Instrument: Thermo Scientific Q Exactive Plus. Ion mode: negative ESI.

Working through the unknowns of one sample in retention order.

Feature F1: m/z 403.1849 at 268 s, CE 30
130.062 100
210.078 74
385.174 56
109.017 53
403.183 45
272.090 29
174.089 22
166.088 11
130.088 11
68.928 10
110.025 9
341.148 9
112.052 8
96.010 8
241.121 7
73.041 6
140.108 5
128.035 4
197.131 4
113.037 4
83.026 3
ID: Ion formula probably C16H27N4O8-. A better scan would help confirm this.
Peak assignments: 73.041: C2H5N2O-; 96.010: C4H2NO2-; 109.017: C5H3NO2-•; 110.025: C5H4NO2-; 112.052: C4H6N3O-; 128.035: C5H6NO3-; 130.062: C4H8N3O2-; 130.088: C6H12NO2-; 140.108: C8H14NO-; 166.088: C9H12NO2-; 174.089: C6H12N3O3-; 210.078: C10H12NO4- (C6H15N3O4 lost); 385.174: C16H25N4O7- (H2O lost); 403.183: precursor

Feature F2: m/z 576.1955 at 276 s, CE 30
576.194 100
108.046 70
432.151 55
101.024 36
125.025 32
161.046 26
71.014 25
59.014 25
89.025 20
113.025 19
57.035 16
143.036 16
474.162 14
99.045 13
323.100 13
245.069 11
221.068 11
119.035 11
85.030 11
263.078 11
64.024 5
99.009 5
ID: Candidate ion formulas, none certain: C24H34NO15- 0.67. The first would be C24H35NO15 as [M-H]-. If C24H34NO15-: fragment formulas: 474.162 C20H28NO12-, 432.151 C18H26NO11-, 323.100 C12H19O10-, 263.078 C10H15O8-, 161.046 C6H9O5-, 143.036 C6H7O4-, 125.025 C6H5O3-, 119.035 C4H7O4-, 113.025 C5H5O3-, 108.046 C6H6NO-, 101.024 C4H5O3-, 99.045 C5H7O2-, 99.009 C4H3O3-, 89.025 C3H5O3-, 85.030 C4H5O2-, 71.014 C3H3O2-, 59.014 C2H3O2-, 57.035 C3H5O-.

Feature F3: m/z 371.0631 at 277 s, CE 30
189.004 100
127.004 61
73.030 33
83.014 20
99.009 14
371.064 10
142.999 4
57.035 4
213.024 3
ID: Ion formula probably C15H15O11-.
Peak assignments: 73.030: C3H5O2-; 83.014: C4H3O2-; 99.009: C4H3O3-; 127.004: C5H3O4-; 189.004: C6H5O7- (C9H10O4 lost); 371.064: precursor

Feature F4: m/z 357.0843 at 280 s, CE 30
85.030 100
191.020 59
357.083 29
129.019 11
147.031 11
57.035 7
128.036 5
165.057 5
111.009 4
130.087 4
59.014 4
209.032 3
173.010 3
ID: Candidate ion formulas, none certain: C16H13N4O6- 0.60. The first would be C16H14N4O6 as [M-H]-. If C16H13N4O6-: fragments: 129.019 C5H5O4-, 128.036 C5H6NO3-, 111.009 C5H3O3-, 85.030 C4H5O2-, 57.035 C3H5O-.

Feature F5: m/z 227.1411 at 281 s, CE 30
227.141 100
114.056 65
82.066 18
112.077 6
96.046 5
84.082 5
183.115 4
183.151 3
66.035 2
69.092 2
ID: Likely Leucylproline, CC(C)CC(N)C(=O)N1CCCC1C(=O)O or a close isomer (C11H20N2O3, [M-H]-).
Peak assignments: 82.066: C5H8N- (C6H11NO3 lost); 84.082: C5H10N- (C6H9NO3 lost); 96.046: C5H6NO- (C6H13NO2 lost); 112.077: C6H10NO- (C5H9NO2 lost); 114.056: C5H8NO2- (C6H11NO lost); 183.115: C9H15N2O2- (C2H4O lost); 183.151: C10H19N2O- (CO2 lost); 227.141: precursor
Ranked candidates for C11H20N2O3 [M-H]-: 75% Leucylproline, CC(C)CC(N)C(=O)N1CCCC1C(=O)O; 8% H-Ile-Pro-OH, CCC(C)C(N)C(=O)N1CCCC1C(=O)O; 17% none of these

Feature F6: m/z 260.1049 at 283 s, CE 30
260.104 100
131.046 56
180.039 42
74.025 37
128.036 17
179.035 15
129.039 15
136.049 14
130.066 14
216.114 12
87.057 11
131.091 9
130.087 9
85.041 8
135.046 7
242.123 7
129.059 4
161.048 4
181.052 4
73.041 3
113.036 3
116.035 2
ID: Tentatively Trp-gly, NC(Cc1c[nH]c2ccccc12)C(=O)NCC(=O)O or a related isomer (C13H15N3O3, [M-H]-).
Peak assignments: 73.041: C2H5N2O- (C11H9NO2 lost); 74.025: C2H4NO2- (C11H10N2O lost); 85.041: C3H5N2O- (C10H9NO2 lost); 87.057: C3H7N2O- (C10H7NO2 lost); 113.036: C4H5N2O2- (C9H9NO lost); 128.036: C5H6NO3- (C8H8N2 lost); 130.066: C9H8N- (C4H6N2O3 lost); 131.046: C4H7N2O3- (C9H7N lost); 135.046: C8H7O2- (C5H7N3O lost); 216.114: C12H14N3O- (CO2 lost); 260.104: precursor
Ranked candidates for C13H15N3O3 [M-H]-: 37% Trp-gly, NC(Cc1c[nH]c2ccccc12)C(=O)NCC(=O)O; 32% Glycyl-tryptophan, NCC(=O)NC(Cc1c[nH]c2ccccc12)C(=O)O; 31% none of these

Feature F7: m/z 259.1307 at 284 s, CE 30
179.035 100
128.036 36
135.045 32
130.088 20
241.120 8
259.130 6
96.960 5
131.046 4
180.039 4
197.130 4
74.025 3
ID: The ion is C11H19N2O5-. The spectrum may be mixed.

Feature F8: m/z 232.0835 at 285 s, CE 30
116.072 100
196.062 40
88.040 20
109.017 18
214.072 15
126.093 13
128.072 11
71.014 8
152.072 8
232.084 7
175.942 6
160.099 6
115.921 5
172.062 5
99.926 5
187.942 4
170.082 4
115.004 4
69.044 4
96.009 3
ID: [M-H]- of C9H15NO6, probably CC(C)C(NC(=O)C(O)CC(=O)O)C(=O)O. Likely class: Carboxylic acids and derivatives.
Peak assignments: 71.014: C3H3O2- (C6H11NO4 lost); 88.040: C3H6NO2- (C6H8O4 lost); 109.017: C5H3NO2-•; 116.072: C5H10NO2- (piece *NC(C(=O)O)C(C)C); 126.093: C7H12NO- (C2H2O5 lost); 128.072: C6H10NO2- (C3H4O4 lost); 152.072: C8H10NO2- (CH4O4 lost); 160.099: C7H14NO3- (C2O3 lost); 170.082: C8H12NO3- (CH2O3 lost); 172.062: C7H10NO4- (piece *C(O)C(=O)NC(C(=O)O)C(C)C); 196.062: C9H10NO4- (2 H2O lost); 214.072: C9H12NO5- (H2O lost); 232.084: precursor
Ranked candidates for C9H15NO6 [M-H]-: 73% CC(C)C(NC(=O)C(O)CC(=O)O)C(=O)O; 27% none of these

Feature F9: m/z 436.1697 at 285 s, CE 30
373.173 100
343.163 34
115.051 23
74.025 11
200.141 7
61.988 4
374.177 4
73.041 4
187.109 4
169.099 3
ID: Candidate ion formulas, none certain: C24H26N3O3S- 0.23.

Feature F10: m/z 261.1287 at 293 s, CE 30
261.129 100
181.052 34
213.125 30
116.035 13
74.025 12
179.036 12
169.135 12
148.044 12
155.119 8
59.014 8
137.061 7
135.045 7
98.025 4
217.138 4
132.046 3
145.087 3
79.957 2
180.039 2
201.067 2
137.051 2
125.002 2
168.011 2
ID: Mass differences fit CH4S to 213.125. The spectrum may be mixed.

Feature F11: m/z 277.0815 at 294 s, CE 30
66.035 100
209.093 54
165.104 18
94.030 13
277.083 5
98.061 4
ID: Ion formula probably C11H14N2NaO5-. This ion alone may not settle the call.
Peak assignments: 66.035: C4H4N-; 94.030: C5H4NO- (C6H10NNaO4 lost); 165.104: C9H13N2O- (C2HNaO4 lost); 209.093: C10H13N2O3- (CHNaO2 lost); 277.083: precursor

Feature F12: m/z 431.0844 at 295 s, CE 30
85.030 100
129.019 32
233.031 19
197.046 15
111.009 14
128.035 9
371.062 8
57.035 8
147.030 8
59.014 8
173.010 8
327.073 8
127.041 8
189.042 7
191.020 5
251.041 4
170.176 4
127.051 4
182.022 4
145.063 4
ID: Ion formula probably C17H19O13-.
Peak assignments: 57.035: C3H5O-; 59.014: C2H3O2-; 85.030: C4H5O2-; 111.009: C5H3O3-; 127.041: C6H7O3-; 129.019: C5H5O4-; 147.030: C5H7O5-; 173.010: C6H5O6-; 191.020: C6H7O7-; 197.046: C9H9O5-; 233.031: C8H9O8- (C9H10O5 lost); 251.041: C8H11O9- (C9H8O4 lost); 327.073: C14H15O9- (C3H4O4 lost); 371.062: C15H15O11- (C2H4O2 lost)

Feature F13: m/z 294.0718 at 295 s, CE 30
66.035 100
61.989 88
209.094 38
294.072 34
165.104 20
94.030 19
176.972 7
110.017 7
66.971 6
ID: Unassigned.

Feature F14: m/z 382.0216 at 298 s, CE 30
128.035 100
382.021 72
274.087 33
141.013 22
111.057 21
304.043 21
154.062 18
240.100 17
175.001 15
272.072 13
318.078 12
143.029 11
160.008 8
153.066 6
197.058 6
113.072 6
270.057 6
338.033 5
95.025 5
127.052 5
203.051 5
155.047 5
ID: No confident match or formula.

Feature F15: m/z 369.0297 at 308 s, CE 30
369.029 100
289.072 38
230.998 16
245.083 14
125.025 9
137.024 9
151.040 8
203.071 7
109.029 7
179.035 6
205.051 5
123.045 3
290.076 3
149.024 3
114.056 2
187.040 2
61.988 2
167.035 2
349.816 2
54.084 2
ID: Tentatively Catechin 3'-sulfate, O=S(=O)(O)Oc1cc(C2Oc3cc(O)cc(O)c3CC2O)ccc1O or a related isomer (C15H14O9S, [M-H]-). Likely class: Flavonoids.
Peak assignments: 109.029: C6H5O2-; 123.045: C7H7O2-; 125.025: C6H5O3-; 137.024: C7H5O3-; 149.024: C8H5O3-; 151.040: C8H7O3-; 167.035: C8H7O4-; 179.035: C9H7O4- (C6H6O5S lost); 187.040: C11H7O3- (C4H6O6S lost); 203.071: C12H11O3- (C3H2O6S lost); 205.051: C11H9O4- (C4H4O5S lost); 230.998: C8H7O6S- (C7H6O3 lost); 245.083: C14H13O4- (CO5S lost); 289.072: C15H13O6- (SO3 lost); 369.029: precursor

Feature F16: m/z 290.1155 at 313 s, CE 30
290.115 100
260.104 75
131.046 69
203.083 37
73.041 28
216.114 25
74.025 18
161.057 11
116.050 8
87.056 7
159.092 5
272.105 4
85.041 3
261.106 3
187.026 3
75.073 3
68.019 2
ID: Tentatively NC(CO)C(=O)NC(Cc1c[nH]c2ccccc12)C(=O)O or a related isomer (C14H17N3O4, [M-H]-).
Peak assignments: 73.041: C2H5N2O-; 74.025: C2H4NO2-; 85.041: C3H5N2O-; 87.056: C3H7N2O-; 116.050: C8H6N- (C6H10N2O4 lost); 131.046: C4H7N2O3- (C10H9NO lost); 159.092: C10H11N2- (C4H5NO4 lost); 161.057: C5H9N2O4- (C9H7N lost); 203.083: C11H11N2O2- (C3H5NO2 lost); 216.114: C12H14N3O- (C2H2O3 lost); 260.104: C13H14N3O3- (CH2O lost); 272.105: C14H14N3O3- (H2O lost); 290.115: precursor
Ranked candidates for C14H17N3O4 [M-H]-: 66% NC(CO)C(=O)NC(Cc1c[nH]c2ccccc12)C(=O)O; 34% none of these

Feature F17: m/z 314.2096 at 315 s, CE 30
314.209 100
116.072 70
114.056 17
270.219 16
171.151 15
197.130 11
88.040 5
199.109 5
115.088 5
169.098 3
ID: Tentatively CC(C)C(N)C(=O)NC(C(=O)NC(C(=O)O)C(C)C)C(C)C or a related isomer (C15H29N3O4, [M-H]-).
Peak assignments: 88.040: C3H6NO2-; 114.056: C5H8NO2-; 115.088: C5H11N2O- (C10H17NO3 lost); 116.072: C5H10NO2- (C10H18N2O2 lost); 171.151: C9H19N2O- (C6H9NO3 lost); 197.130: C10H17N2O2- (C5H11NO2 lost); 199.109: C9H15N2O3- (C6H13NO lost); 270.219: C14H28N3O2- (CO2 lost); 314.209: precursor
Ranked candidates for C15H29N3O4 [M-H]-: 69% CC(C)C(N)C(=O)NC(C(=O)NC(C(=O)O)C(C)C)C(C)C; 31% none of these

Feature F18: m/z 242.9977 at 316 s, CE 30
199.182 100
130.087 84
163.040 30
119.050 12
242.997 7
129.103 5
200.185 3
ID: The ion is C9H7O6S-. A better scan would help confirm this. The spectrum may be mixed.

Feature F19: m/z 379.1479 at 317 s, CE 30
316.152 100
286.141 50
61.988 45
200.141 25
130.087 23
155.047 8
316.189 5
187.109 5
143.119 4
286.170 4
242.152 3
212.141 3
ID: Candidate ion formulas, none certain: C13H23N4O9- 0.85. If C13H23N4O9-: fragment formulas: 286.141 C12H20N3O5-, 200.141 C9H18N3O2-, 187.109 C8H15N2O3-, 155.047 C6H7N2O3-, 130.087 C6H12NO2-.

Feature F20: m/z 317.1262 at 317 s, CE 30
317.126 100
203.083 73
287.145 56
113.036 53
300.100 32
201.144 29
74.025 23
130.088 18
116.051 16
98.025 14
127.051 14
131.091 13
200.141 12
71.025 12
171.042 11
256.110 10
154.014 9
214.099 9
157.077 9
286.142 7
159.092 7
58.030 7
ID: Tentatively Asn-Trp, NC(=O)CC(N)C(=O)NC(Cc1c[nH]c2ccccc12)C(=O)O or a related isomer (C15H18N4O4, [M-H]-).
Peak assignments: 58.030: C2H4NO-; 71.025: C2H3N2O-; 74.025: C2H4NO2-; 98.025: C4H4NO2-; 113.036: C4H5N2O2-; 116.051: C8H6N-; 127.051: C5H7N2O2- (C10H10N2O2 lost); 130.088: C6H12NO2- (C9H5N3O2 lost); 154.014: C6H4NO4- (C9H13N3 lost); 157.077: C10H9N2- (C5H8N2O4 lost); 159.092: C10H11N2- (C5H6N2O4 lost); 171.042: C6H7N2O4- (C9H10N2 lost); 203.083: C11H11N2O2- (C4H6N2O2 lost); 214.099: C12H12N3O- (C3H5NO3 lost); 256.110: C14H14N3O2- (CH3NO2 lost); 300.100: C15H14N3O4- (NH3 lost); 317.126: precursor
Ranked candidates for C15H18N4O4 [M-H]-: 61% Asn-Trp, NC(=O)CC(N)C(=O)NC(Cc1c[nH]c2ccccc12)C(=O)O; 39% none of these

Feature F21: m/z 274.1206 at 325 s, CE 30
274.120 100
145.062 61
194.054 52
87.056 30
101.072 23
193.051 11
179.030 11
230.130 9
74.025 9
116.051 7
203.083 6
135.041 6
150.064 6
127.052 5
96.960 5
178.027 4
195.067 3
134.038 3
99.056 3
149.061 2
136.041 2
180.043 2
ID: Ion formula probably C14H16N3O3-.
Peak assignments: 74.025: C2H4NO2-; 87.056: C3H7N2O- (C11H9NO2 lost); 99.056: C4H7N2O- (C10H9NO2 lost); 101.072: C4H9N2O- (C10H7NO2 lost); 116.051: C8H6N- (C6H10N2O3 lost); 127.052: C5H7N2O2- (C9H9NO lost); 145.062: C5H9N2O3- (C9H7N lost); 203.083: C11H11N2O2- (C3H5NO lost); 230.130: C13H16N3O- (CO2 lost); 274.120: precursor
Ranked candidates for C14H17N3O3 [M-H]-: 30% Alanyl-tryptophan, CC(N)C(=O)NC(Cc1c[nH]c2ccccc12)C(=O)O; 20% CNCC(=O)NC(Cc1c[nH]c2ccccc12)C(=O)O; 50% none of these

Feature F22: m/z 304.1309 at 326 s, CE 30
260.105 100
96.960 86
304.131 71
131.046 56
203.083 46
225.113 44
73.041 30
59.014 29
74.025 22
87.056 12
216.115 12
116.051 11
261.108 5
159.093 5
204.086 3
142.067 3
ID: Tentatively Thr-Trp, CC(O)C(N)C(=O)NC(Cc1c[nH]c2ccccc12)C(=O)O or a related isomer (C15H19N3O4, [M-H]-).
Peak assignments: 59.014: C2H3O2-; 73.041: C2H5N2O-; 74.025: C2H4NO2-; 87.056: C3H7N2O-; 116.051: C8H6N- (C7H12N2O4 lost); 131.046: C4H7N2O3- (C11H11NO lost); 159.093: C10H11N2- (C5H7NO4 lost); 203.083: C11H11N2O2- (C4H7NO2 lost); 216.115: C12H14N3O- (C3H4O3 lost); 260.105: C13H14N3O3- (C2H4O lost); 304.131: precursor
Ranked candidates for C15H19N3O4 [M-H]-: 48% Thr-Trp, CC(O)C(N)C(=O)NC(Cc1c[nH]c2ccccc12)C(=O)O; 52% none of these
